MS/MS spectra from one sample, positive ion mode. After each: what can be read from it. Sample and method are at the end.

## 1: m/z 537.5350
x 537.5296 relInt 4 annotation C34H69N2O2+ precursor
x 299.3052 relInt 23 annotation C18H39N2O+
x 282.2788 relInt 100 annotation C18H36NO+
x 281.2950 relInt 30 annotation C18H37N2+
Call: Likely N-[2-(hexadecanoylamino)ethyl]hexadecanamide, CCCCCCCCCCCCCCCC(=O)NCCNC(=O)CCCCCCCCCCCCCCC or a close isomer (C34H68N2O2, [M+H]+). Likely class: Fatty Acyls. Observed at 8.7 min.
Ranked candidates for C34H68N2O2 [M+H]+: N-[2-(hexadecanoylamino)ethyl]hexadecanamide, CCCCCCCCCCCCCCCC(=O)NCCNC(=O)CCCCCCCCCCCCCCC: 0.73; 2-hexyl-N-[2-(2-hexyldecanoylamino)ethyl]decanamide, CCCCCCCCC(CCCCCC)C(=O)NCCNC(=O)C(CCCCCC)CCCCCCCC: 0.04; none of these: 0.23

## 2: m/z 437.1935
x 437.1931 relInt 100 annotation C24H30NaO6+ precursor
x 289.6978 relInt 8
x 169.0258 relInt 25 annotation C9H6NaO2+
x 143.8459 relInt 8
x 113.0000 relInt 27
x 109.1007 relInt 10 annotation C8H13+
x 69.0702 relInt 9 annotation C5H9+
x 57.0704 relInt 10 annotation C4H9+
Call: Tentative composition C24H30NaO6+. This scan alone may not settle the call. Observed at 8.7 min.
Ranked candidates for C24H30O6 [M+Na]+: Eplerenone, COC(=O)C1CC2=CC(=O)CCC2(C)C23OC2CC2(C)C(CCC24CCC(=O)O4)C13: 0.21; none of these: 0.79

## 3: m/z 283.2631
x 283.2605 relInt 18 annotation C18H35O2+ precursor
x 109.1010 relInt 4 annotation C8H13+ loss of C10H22O2
x 97.1007 relInt 4
x 95.0855 relInt 5 annotation C7H11+ loss of C11H24O2
x 85.1009 relInt 4
x 83.0855 relInt 5 annotation C6H11+
x 81.0699 relInt 11 annotation C6H9+
x 73.0286 relInt 100 annotation C3H5O2+
x 71.0858 relInt 7 annotation C5H11+
x 69.0702 relInt 7 annotation C5H9+
x 67.0546 relInt 3
x 57.0703 relInt 9 annotation C4H9+
x 55.0184 relInt 10 annotation C3H3O+
Call: C18H35O2+; most likely C18H34O2 as [M+H]+. No structure assigned. Likely class: Fatty Acyls. Observed at 8.8 min.

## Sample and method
Source given for the study: environmental samples
Instrument: Q Exactive
Study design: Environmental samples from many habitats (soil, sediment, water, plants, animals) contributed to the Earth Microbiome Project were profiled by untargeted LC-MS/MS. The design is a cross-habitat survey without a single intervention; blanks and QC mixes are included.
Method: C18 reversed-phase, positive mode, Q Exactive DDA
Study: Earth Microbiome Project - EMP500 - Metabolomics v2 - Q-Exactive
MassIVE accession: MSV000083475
